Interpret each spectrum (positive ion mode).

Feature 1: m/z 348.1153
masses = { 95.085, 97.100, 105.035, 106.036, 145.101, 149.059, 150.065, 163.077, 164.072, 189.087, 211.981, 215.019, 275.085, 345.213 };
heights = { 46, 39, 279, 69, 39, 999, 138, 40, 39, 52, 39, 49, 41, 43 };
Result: No confident formula. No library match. Retention 6.4 min.

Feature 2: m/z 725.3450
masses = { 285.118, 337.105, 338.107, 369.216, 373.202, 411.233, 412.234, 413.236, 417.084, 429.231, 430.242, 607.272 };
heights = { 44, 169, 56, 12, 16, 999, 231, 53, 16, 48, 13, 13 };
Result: Best ion formula, uncertain: C38H54NaO12+. Confidence 0.52. Retention 6.5 min.
Annotated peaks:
285.118 = C10H21O9+
411.233 = C20H36NaO7+
429.231 = C18H37O11+

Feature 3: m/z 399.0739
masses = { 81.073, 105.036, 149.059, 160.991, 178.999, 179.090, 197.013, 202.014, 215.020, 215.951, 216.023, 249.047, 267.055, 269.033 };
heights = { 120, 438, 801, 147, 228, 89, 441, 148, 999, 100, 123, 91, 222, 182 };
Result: Candidate ion formulas, none certain: C18H15N4O5S+ (score 0.20, explains 89%). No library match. Retention 6.5 min.

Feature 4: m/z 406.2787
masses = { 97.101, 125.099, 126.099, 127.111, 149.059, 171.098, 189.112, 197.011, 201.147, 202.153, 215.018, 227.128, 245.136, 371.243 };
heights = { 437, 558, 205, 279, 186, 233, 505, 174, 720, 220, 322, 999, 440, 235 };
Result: Composition C20H40NO7+; not identified further. Retention 6.5 min.

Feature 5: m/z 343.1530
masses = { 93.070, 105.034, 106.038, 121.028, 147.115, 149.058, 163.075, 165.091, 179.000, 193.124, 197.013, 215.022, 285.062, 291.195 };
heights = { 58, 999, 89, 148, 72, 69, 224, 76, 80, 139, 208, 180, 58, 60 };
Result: Likely Di(propylene glycol) dibenzoate, CC(COCC(C)OC(=O)c1ccccc1)OC(=O)c1ccccc1 or a close isomer (C20H22O5, [M+H]+). Class: Benzene and substituted derivatives. Confidence 0.75. Retention 6.5 min.
Possible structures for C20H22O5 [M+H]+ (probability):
Di(propylene glycol) dibenzoate, CC(COCC(C)OC(=O)c1ccccc1)OC(=O)c1ccccc1: 0.43
2-(2-benzoyloxypropoxy)propyl benzoate, CC(COC(=O)c1ccccc1)OCC(C)OC(=O)c1ccccc1: 0.05
none of these: 0.52
Annotated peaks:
93.070 = C7H9+
105.034 = C7H5O+
121.028 = C7H5O2+
163.075 = C10H11O2+
165.091 = C10H13O2+

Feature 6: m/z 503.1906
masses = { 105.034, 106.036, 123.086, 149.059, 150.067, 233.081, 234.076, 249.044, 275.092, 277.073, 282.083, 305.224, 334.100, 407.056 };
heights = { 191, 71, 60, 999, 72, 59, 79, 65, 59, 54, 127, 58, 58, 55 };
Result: Likely formula C26H30O10 ([M+H]+, ion C26H31O10+). A better scan would help confirm this. Confidence 0.72. Retention 6.5 min.
Possible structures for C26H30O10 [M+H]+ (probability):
O=C(CCC(=O)OCCOCCOC(=O)c1ccccc1)OCCOCCOC(=O)c1ccccc1 (in silico): 0.11
none of these: 0.89
Annotated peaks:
105.034 = C7H5O+
149.059 = C9H9O2+
233.081 = C13H13O4+

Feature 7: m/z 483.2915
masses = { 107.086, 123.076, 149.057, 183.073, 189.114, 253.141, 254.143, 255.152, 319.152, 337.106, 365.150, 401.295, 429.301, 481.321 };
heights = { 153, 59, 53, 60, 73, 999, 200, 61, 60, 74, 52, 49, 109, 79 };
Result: Best ion formula, uncertain: C24H44NaO8+. This ion alone may not settle the call. Confidence 0.76. Retention 6.6 min.
Annotated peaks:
107.086 = C8H11+
149.057 = C7H10NaO2+
253.141 = C12H22NaO4+

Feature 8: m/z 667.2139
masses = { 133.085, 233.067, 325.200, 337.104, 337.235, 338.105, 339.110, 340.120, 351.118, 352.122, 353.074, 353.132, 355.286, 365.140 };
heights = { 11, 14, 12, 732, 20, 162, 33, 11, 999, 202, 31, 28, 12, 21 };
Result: Candidate ion formulas, none certain: C24H40N2NaO18+ (score 0.10, explains 97%). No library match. Retention 6.7 min.

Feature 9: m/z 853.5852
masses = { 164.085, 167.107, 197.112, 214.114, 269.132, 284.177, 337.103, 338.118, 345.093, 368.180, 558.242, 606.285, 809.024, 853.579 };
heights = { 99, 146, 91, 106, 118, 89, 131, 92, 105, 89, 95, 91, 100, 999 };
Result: Best ion formula, uncertain: C42H86NaO15+. This ion alone may not settle the call. Retention 6.7 min.

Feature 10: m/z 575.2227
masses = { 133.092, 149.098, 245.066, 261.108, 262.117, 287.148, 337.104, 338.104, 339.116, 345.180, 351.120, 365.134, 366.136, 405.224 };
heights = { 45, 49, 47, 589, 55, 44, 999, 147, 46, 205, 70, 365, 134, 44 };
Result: Likely formula C31H36O9 ([M+Na]+, ion C31H36NaO9+). Confidence 0.73. Retention 6.7 min.
Annotated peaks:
261.108 = C13H18NaO4+
287.148 = C14H23O6+
337.104 = C18H18NaO5+
345.180 = C22H26NaO2+
351.120 = C19H20NaO5+
365.134 = C20H22NaO5+

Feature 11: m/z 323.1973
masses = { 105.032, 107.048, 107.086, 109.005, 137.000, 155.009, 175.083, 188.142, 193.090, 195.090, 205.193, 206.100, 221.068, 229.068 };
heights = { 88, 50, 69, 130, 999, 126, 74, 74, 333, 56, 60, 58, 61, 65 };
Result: Best ion formula, uncertain: C15H32O5P+. Confidence 0.69. Retention 6.8 min.
Possible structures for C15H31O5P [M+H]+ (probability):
(1-dodecoxy-1-oxopropan-2-yl)phosphonic acid, CCCCCCCCCCCCOC(=O)C(C)P(=O)(O)O: 0.10
(3-dodecoxy-3-oxopropyl)phosphonic acid, CCCCCCCCCCCCOC(=O)CCP(=O)(O)O: 0.06
[1-oxo-1-(5-propylnonan-5-yloxy)propan-2-yl]phosphonic acid, CCCCC(CCC)(CCCC)OC(=O)C(C)P(=O)(O)O: 0.06
butyl 3-[bis[(2-methylpropan-2-yl)oxy]phosphoryl]propanoate, CCCCOC(=O)CCP(=O)(OC(C)(C)C)OC(C)(C)C: 0.04
none of these: 0.74
Annotated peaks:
107.048 = C7H7O+
107.086 = C8H11+
109.005 = C2H6O3P+
137.000 = C3H6O4P+

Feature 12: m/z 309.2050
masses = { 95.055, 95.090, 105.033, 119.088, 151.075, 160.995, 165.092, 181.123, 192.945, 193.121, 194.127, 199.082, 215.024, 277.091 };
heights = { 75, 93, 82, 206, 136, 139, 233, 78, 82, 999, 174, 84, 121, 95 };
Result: Best ion formula, uncertain: C18H29O4+. Confidence 0.87. Retention 6.8 min.
Possible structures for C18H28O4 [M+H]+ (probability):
5-O-Methylembelin, CCCCCCCCCCCC1=C(O)C(=O)C=C(OC)C1=O: 0.24
CCC(C)(C)C(=O)OC12CC3CC(C)(C1)CC(C)(C2)C(=O)O3: 0.06
methyl 3-(2,2-dimethylbutanoyloxy)adamantane-1-carboxylate, CCC(C)(C)C(=O)OC12CC3CC(C1)CC(C(=O)OC)(C3)C2: 0.03
CCC(C)(C)C(=O)OC12CC3(C)CC(CC(C)(C3)C1)OC2=O: 0.03
none of these: 0.64
Annotated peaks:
105.033 = C7H5O+
151.075 = C9H11O2+
193.121 = C12H17O2+

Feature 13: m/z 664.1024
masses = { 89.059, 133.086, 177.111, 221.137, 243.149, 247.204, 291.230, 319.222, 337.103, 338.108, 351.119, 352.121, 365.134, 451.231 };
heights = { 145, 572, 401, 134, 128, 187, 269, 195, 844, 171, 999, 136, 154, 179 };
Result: Small ions: 133.086 C6H13O3+, 89.059 C4H9O2+. Commonly read as 133.086 (polyethylene glycol unit), though other structures fit. No confident formula. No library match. Retention 6.8 min.

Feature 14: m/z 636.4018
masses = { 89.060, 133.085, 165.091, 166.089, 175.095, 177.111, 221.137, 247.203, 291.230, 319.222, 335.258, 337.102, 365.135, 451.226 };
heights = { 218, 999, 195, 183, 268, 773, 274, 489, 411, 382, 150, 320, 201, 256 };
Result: Small ions: 165.091 C10H13O2+, 89.060 C4H9O2+. Commonly read as 89.060 (polyethylene glycol unit), though other structures fit. No confident formula. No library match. Retention 6.8 min.

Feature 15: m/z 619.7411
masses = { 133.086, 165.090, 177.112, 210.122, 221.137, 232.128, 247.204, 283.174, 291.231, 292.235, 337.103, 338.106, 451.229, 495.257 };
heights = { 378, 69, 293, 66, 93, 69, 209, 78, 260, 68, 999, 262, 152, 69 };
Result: Small ions: 133.086 C6H13O3+. Commonly read as 133.086 (polyethylene glycol unit), though other structures fit. No confident formula. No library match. Retention 6.8 min.

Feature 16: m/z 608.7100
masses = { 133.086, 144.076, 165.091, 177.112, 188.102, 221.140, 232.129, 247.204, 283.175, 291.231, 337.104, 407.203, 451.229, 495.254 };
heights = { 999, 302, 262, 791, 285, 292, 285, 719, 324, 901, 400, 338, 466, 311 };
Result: Small ions: 165.091 C10H13O2+, 144.076 C5H10N3O2+, 133.086 C6H13O3+. Commonly read as 133.086 (polyethylene glycol unit), though other structures fit. No confident formula. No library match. Retention 6.8 min.

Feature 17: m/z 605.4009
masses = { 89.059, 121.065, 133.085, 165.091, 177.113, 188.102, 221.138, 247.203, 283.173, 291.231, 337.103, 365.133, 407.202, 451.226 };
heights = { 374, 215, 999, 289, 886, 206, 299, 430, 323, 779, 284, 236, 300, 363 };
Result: Small ions: 121.065 C8H9O+, 89.059 C4H9O2+. Commonly read as 89.059 (polyethylene glycol unit), though other structures fit. No confident formula. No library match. Retention 6.8 min.

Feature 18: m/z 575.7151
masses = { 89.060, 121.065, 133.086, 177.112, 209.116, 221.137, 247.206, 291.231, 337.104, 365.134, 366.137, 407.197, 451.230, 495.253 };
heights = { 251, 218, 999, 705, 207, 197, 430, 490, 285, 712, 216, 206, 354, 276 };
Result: Small ions: 133.086 C6H13O3+, 121.065 C8H9O+, 89.060 C4H9O2+. Commonly read as 133.086 (polyethylene glycol unit), 89.060 (polyethylene glycol unit), though other structures fit. No confident formula. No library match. Retention 6.9 min.

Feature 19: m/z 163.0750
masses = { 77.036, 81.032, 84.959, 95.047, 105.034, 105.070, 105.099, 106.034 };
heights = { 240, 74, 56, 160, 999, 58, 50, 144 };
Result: Composition C10H11O2+; not identified further. A better scan would help confirm this. Retention 6.9 min.

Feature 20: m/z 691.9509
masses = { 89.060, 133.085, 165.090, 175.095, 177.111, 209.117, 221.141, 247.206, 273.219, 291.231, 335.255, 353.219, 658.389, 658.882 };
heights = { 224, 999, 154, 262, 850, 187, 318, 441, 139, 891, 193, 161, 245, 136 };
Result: Small ions: 89.060 C4H9O2+. Commonly read as 89.060 (polyethylene glycol unit), though other structures fit. No confident formula. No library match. Retention 7.0 min.

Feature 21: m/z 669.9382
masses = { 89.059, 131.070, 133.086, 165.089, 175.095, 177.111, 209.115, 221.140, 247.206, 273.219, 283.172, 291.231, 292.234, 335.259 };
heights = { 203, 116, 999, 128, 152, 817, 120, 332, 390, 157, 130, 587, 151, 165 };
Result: Small ions: 133.086 C6H13O3+, 131.070 C6H11O3+, 89.059 C4H9O2+. Commonly read as 133.086 (polyethylene glycol unit), 89.059 (polyethylene glycol unit), though other structures fit. No confident formula. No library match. Retention 7.0 min.

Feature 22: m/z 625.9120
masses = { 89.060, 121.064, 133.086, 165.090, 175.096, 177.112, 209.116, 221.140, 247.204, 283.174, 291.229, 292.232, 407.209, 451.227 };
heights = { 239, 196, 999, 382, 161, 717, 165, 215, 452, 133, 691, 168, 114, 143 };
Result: Small ions: 133.086 C6H13O3+, 89.060 C4H9O2+. Commonly read as 133.086 (polyethylene glycol unit), 89.060 (polyethylene glycol unit), though other structures fit. No confident formula. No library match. Retention 7.0 min.

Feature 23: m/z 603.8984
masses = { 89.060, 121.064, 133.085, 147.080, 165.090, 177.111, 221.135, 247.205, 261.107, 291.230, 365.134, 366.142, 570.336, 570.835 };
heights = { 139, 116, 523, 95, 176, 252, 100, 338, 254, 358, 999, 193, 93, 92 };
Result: Small ions: 89.060 C4H9O2+. No confident formula. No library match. Retention 7.0 min.

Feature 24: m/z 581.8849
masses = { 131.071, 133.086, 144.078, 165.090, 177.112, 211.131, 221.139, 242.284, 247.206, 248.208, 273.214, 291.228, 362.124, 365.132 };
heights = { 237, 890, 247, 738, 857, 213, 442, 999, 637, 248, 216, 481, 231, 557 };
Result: Small ions: 133.086 C6H13O3+, 131.071 C6H11O3+. Commonly read as 133.086 (polyethylene glycol unit), though other structures fit. No confident formula. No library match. Retention 7.1 min.

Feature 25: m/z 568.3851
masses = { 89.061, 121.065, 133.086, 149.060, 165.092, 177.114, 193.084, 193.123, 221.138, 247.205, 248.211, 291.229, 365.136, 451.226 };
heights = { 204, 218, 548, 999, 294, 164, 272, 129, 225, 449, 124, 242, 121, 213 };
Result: Small ions: 133.086 C6H13O3+, 121.065 C8H9O+. Commonly read as 133.086 (polyethylene glycol unit), though other structures fit. No confident formula. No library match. Retention 7.1 min.

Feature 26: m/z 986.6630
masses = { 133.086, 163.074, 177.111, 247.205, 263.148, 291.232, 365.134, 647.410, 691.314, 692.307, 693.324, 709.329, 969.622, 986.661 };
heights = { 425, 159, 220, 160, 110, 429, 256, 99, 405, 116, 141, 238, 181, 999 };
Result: Best ion formula, uncertain: C49H96NO18+. A better scan would help confirm this. Retention 7.1 min.

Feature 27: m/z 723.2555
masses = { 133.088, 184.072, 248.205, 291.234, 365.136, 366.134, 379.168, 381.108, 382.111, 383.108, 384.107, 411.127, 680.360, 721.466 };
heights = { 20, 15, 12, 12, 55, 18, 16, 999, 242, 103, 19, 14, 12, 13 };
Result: Candidate ion formulas, none certain: C37H43N2O11S+ (score 0.09, explains 91%). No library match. Retention 7.1 min.

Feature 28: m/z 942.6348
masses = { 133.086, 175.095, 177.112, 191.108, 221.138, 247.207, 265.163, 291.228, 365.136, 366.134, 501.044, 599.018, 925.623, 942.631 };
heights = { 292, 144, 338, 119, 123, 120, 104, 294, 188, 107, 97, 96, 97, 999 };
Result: Small ions: 133.086 C6H13O3+. Commonly read as 133.086 (polyethylene glycol unit), though other structures fit. No confident formula. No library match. Retention 7.2 min.

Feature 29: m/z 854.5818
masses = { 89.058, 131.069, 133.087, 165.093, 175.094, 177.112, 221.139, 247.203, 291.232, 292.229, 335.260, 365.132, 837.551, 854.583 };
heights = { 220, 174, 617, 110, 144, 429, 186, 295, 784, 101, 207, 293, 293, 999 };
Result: Best ion formula, uncertain: C43H84NO15+. Confidence 0.79. Retention 7.2 min.
Annotated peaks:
131.069 = C6H11O3+
177.112 = C8H17O4+
221.139 = C10H21O5+
291.232 = C19H31O2+
335.260 = C24H33N+•
837.551 = C43H81O15+ (NH3 lost)
854.583 = precursor

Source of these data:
Organism or sample type: Homo sapiens
Instrument: maXis
Study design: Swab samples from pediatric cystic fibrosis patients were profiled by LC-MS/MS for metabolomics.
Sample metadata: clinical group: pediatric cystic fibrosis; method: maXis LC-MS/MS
Project: Pediatric CF samples
Tags: Cystic fibrosis, pediatric
Accession: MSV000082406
